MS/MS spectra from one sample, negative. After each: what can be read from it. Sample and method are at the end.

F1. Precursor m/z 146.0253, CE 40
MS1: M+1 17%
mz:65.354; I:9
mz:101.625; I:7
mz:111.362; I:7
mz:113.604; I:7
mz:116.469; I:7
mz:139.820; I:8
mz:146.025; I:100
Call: Best ion formula, uncertain: C8H4NO2-. This scan alone may not settle the call. Retention 2.1 min.

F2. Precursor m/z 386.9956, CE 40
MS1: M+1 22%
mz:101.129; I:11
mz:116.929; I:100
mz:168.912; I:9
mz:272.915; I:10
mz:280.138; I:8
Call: Reads as inorganic or metal-containing ion. Estimated probability 0.65. Retention 2.1 min.

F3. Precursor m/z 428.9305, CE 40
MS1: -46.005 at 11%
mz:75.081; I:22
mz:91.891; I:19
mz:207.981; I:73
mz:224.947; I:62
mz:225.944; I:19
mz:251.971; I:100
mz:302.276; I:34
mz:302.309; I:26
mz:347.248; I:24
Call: Likely copper adduct ion: CuC16H7O9Na-. Estimated probability 0.56. Retention 2.1 min.

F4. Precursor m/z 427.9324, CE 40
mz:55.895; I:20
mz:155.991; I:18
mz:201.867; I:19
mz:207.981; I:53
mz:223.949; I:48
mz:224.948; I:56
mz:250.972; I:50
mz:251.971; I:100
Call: Reads as inorganic or metal-containing ion. Estimated probability 0.80. Retention 2.1 min.

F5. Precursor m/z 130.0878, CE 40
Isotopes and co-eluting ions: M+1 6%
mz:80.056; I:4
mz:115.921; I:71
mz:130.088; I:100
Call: The ion is C6H12NO2-. This scan alone may not settle the call. Retention 2.1 min.

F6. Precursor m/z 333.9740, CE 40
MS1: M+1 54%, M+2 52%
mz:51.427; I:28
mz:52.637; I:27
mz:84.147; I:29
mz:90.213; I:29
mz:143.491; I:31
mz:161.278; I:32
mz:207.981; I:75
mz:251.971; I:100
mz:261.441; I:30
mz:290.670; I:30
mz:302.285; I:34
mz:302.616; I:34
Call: Reads as inorganic or metal-containing ion. Estimated probability 0.80. Retention 2.1 min.

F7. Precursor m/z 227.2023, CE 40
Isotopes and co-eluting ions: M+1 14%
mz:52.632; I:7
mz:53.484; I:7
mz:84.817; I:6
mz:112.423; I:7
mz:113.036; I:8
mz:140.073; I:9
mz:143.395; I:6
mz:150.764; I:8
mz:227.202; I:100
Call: Best ion formula, uncertain: C14H27O2-. This scan alone may not settle the call. Retention 2.1 min.

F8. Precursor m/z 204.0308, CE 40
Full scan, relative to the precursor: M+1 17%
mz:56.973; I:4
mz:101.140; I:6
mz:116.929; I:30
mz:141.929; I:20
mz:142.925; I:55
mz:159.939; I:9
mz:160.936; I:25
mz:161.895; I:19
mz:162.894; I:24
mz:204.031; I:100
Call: Reads as inorganic or metal-containing ion. Estimated probability 0.80. Retention 2.1 min.

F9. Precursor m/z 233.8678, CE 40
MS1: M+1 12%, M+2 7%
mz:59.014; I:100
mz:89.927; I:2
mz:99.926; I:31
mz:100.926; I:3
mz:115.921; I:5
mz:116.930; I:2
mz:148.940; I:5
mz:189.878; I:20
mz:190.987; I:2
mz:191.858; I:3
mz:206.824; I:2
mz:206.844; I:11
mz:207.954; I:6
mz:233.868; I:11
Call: Reads as inorganic or metal-containing ion. Estimated probability 0.80. Retention 2.1 min.

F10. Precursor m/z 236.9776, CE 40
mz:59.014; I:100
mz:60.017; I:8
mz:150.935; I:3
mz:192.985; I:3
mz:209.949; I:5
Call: Candidate ion formulas, none certain: C7H10BrO4-, score 0.11. The spectrum may be mixed. Retention 2.1 min.

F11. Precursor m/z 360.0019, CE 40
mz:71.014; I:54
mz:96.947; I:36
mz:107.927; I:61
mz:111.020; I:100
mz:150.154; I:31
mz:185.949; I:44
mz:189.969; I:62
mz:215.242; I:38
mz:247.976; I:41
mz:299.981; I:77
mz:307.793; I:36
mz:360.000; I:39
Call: Reads as inorganic or metal-containing ion. Estimated probability 0.80. Retention 2.2 min.

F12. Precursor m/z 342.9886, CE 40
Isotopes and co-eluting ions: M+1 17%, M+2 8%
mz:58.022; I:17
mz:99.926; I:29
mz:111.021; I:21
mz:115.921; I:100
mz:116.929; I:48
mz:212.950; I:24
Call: Reads as inorganic or metal-containing ion. Estimated probability 0.80. Retention 2.2 min.

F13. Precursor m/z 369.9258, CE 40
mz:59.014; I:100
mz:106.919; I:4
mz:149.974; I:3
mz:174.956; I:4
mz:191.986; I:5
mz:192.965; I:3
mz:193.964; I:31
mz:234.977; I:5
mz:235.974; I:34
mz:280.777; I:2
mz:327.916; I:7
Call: Reads as inorganic or metal-containing ion. Estimated probability 0.80. Retention 2.2 min.

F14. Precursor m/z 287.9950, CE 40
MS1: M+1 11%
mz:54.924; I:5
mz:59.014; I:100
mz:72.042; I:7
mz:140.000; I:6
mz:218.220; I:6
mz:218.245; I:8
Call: Candidate ion formulas, none certain: C8H8N3O5P2-, score 0.08. Retention 2.2 min.

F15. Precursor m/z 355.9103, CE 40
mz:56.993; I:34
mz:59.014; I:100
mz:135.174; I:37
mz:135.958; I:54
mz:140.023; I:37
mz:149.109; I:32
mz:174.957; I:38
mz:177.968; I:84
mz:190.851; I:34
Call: Reads as inorganic or metal-containing ion. Estimated probability 0.80. Retention 2.2 min.

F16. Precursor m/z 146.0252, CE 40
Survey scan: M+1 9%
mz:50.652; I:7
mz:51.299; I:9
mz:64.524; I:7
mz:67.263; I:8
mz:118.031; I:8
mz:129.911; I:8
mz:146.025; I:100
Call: The ion is C8H4NO2-. This scan alone may not settle the call. Retention 2.2 min.

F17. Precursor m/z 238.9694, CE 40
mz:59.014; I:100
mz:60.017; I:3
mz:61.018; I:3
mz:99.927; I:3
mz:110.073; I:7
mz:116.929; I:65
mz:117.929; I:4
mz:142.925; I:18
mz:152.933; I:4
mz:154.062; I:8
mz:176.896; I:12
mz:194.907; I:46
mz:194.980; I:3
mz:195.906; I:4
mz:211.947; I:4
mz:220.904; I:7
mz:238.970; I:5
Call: No annotation. The spectrum may be mixed. Retention 2.2 min.

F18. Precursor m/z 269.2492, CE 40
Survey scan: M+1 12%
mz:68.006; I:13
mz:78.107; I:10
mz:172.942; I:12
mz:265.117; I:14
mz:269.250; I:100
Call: The ion is C17H33O2-. Retention 2.2 min.

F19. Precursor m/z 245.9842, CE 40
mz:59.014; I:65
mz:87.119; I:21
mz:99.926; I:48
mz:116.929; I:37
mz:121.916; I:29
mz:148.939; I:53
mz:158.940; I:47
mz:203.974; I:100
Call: Reads as inorganic or metal-containing ion. Estimated probability 0.80. Retention 2.2 min.

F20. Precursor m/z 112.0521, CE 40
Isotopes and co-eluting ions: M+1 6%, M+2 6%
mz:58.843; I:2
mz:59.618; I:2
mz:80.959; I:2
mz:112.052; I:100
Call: The ion is C4H6N3O-. This scan alone may not settle the call. Retention 2.2 min.

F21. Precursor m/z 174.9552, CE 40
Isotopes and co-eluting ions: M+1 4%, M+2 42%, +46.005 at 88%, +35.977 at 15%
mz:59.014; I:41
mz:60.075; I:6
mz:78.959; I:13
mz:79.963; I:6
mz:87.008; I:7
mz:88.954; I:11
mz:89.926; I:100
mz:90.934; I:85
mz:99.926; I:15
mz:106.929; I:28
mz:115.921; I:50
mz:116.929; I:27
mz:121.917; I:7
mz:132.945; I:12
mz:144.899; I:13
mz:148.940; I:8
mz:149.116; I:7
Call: Reads as inorganic or metal-containing ion. Estimated probability 0.80. Retention 2.3 min.

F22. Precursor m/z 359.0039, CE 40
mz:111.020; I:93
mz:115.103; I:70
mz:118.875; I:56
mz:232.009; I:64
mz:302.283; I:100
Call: Reads as inorganic or metal-containing ion. This scan alone may not settle the call. Estimated probability 0.78. Retention 2.3 min.

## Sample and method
Organism or sample type: Mus musculus
Acquired on: Thermo Q Exactive HF hybrid Orbitrap
Genotype: FMR1 knockout
Material: anterior cingulate cortex
Sample: sample source: Anterior Cingulate Cortex; treatment: KO; chromatography: Reversed phase; Thermo Hypersil GOLD aQ (100 x 2.1mm,1.9um)
Title: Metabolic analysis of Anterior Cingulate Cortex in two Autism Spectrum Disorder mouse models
